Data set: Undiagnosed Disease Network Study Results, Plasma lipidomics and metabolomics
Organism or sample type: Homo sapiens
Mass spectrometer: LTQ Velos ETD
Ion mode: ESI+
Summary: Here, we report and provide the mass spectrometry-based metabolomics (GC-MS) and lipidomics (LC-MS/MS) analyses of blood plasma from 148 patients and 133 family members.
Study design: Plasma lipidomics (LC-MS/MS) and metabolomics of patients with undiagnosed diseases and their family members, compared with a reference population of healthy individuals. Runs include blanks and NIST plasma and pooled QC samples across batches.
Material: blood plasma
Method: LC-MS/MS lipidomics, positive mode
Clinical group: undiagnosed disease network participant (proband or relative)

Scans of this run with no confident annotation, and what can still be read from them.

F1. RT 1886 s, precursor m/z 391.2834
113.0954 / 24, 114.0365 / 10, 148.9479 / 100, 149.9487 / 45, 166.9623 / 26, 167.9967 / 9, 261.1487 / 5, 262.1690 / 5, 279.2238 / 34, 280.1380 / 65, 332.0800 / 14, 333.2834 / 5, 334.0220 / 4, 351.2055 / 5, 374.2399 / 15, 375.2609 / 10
Tentative composition C24H39O4+. Much of the strong signal is not assigned to this ion.

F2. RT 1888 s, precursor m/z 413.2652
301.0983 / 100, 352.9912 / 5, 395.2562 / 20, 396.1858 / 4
Losses from the precursor: H2O to 395.2562. The ion is C24H38NaO4+. Another ion of the same compound would help confirm this. Much of the strong signal is not assigned to this ion.

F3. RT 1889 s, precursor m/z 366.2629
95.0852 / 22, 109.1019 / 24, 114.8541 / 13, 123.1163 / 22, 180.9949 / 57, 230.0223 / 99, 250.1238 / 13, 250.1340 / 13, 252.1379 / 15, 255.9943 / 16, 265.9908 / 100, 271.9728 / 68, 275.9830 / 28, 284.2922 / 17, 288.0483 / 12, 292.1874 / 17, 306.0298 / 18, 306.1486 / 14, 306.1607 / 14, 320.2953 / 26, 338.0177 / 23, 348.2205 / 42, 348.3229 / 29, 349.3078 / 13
Tentative composition C21H36NO4+. A better scan would help confirm this.

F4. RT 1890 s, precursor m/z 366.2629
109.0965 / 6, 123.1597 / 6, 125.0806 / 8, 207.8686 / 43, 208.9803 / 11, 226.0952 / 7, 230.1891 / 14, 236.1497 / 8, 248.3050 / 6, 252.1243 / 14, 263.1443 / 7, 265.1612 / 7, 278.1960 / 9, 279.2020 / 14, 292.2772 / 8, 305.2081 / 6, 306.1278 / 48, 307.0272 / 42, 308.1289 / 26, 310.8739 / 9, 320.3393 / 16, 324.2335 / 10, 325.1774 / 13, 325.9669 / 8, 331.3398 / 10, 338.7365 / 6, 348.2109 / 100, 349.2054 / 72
Tentative composition C21H36NO4+. Much of the strong signal is not assigned to this ion.

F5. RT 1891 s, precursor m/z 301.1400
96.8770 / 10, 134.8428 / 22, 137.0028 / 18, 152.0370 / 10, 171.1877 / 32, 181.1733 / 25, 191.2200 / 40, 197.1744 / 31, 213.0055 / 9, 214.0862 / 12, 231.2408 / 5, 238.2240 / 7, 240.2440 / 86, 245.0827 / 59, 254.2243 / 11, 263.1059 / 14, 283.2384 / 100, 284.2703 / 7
Tentative composition C16H22NaO4+. A better scan would help confirm this. Much of the strong signal is not assigned to this ion.

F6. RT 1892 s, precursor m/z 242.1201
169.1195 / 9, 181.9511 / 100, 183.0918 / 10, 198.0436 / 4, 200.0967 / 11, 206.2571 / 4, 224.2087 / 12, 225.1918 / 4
Tentative composition C12H20NO2S+. A better scan would help confirm this. Much of the strong signal is not assigned to this ion.

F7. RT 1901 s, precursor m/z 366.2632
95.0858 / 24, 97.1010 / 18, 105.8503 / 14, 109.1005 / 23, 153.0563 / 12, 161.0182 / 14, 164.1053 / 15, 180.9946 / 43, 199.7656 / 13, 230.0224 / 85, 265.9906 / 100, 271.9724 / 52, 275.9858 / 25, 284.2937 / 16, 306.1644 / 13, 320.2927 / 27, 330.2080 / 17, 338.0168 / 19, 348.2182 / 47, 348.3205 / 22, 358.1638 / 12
Tentative composition C21H36NO4+. A better scan would help confirm this.

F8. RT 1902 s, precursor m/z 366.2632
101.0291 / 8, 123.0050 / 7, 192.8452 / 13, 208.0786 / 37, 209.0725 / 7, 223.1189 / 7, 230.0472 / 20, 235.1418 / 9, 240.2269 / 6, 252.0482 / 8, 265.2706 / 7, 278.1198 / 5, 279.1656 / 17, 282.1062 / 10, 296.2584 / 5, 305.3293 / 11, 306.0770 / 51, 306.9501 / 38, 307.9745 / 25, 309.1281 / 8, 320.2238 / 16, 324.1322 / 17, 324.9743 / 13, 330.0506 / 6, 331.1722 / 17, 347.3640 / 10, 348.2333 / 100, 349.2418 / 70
Tentative composition C21H36NO4+. Much of the strong signal is not assigned to this ion.

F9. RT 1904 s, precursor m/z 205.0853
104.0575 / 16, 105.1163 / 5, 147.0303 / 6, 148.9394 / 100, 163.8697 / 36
The ion is C12H13O3+. A better scan would help confirm this. Much of the strong signal is not assigned to this ion.

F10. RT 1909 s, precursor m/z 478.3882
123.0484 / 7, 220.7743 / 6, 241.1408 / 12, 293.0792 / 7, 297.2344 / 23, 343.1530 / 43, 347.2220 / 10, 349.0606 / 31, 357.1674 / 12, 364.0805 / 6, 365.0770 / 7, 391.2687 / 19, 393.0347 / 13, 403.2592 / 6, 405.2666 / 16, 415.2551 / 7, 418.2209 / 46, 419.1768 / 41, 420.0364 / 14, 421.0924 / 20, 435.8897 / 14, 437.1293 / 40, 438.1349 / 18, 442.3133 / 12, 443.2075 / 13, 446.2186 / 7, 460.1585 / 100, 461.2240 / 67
Tentative composition C29H52NO4+. A better scan would help confirm this. Much of the strong signal is not assigned to this ion.

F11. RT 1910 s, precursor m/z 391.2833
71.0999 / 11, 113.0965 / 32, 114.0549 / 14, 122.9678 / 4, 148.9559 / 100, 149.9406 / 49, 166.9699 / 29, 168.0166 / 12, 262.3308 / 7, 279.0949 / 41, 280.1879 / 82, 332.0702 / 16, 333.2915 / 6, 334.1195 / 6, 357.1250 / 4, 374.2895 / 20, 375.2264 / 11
Tentative composition C24H39O4+. Much of the strong signal is not assigned to this ion.

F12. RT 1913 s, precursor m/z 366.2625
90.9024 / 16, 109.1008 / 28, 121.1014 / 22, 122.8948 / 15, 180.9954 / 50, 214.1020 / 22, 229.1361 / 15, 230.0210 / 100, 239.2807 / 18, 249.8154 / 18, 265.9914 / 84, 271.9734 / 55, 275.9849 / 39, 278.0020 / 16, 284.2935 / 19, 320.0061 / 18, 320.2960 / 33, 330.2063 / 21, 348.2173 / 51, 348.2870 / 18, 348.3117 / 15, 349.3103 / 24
Tentative composition C21H36NO4+. A better scan would help confirm this.

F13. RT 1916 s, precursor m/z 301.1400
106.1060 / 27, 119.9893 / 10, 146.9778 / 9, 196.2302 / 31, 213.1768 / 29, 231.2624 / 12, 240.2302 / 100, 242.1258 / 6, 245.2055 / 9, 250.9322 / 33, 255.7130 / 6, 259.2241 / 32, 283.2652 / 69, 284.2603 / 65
Tentative composition C16H22NaO4+. A better scan would help confirm this. Much of the strong signal is not assigned to this ion.

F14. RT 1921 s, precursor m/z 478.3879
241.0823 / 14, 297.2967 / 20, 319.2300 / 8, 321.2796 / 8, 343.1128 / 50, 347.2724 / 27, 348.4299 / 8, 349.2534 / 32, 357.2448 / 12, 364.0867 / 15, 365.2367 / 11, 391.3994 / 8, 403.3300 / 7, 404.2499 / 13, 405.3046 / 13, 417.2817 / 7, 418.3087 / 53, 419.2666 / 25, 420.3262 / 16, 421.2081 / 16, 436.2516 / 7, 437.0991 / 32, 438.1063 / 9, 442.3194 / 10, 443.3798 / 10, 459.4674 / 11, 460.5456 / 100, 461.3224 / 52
Assigned ions: 347.2724 C26H35+, 321.2796 C21H37O2+. Tentative composition C29H52NO4+. Much of the strong signal is not assigned to this ion.

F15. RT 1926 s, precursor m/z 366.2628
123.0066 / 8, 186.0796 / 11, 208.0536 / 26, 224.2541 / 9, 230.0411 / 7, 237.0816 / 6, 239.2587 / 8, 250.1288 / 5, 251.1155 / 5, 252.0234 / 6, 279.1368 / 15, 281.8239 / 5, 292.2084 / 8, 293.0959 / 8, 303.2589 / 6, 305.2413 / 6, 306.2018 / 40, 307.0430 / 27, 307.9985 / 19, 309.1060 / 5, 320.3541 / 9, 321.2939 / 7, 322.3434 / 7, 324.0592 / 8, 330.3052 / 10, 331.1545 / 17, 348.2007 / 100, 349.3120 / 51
Tentative composition C21H36NO4+. Much of the strong signal is not assigned to this ion.

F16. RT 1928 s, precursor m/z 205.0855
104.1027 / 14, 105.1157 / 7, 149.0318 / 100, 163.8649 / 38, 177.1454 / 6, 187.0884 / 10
Tentative composition C12H13O3+. Much of the strong signal is not assigned to this ion.

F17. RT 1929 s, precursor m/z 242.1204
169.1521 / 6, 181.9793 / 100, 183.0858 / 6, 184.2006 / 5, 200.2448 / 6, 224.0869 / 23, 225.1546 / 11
Tentative composition C12H20NO2S+. A better scan would help confirm this. Much of the strong signal is not assigned to this ion.

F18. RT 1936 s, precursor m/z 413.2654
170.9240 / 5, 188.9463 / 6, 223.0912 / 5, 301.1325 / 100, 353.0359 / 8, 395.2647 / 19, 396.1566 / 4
Tentative composition C24H38NaO4+. A better scan would help confirm this. Much of the strong signal is not assigned to this ion.

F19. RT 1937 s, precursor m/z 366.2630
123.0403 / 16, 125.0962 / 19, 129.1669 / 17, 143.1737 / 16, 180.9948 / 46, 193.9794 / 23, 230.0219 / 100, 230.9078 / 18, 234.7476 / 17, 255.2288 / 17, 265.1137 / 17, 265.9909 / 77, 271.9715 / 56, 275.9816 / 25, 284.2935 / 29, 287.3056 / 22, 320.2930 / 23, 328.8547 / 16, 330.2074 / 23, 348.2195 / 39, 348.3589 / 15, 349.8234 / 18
Tentative composition C21H36NO4+. A better scan would help confirm this.
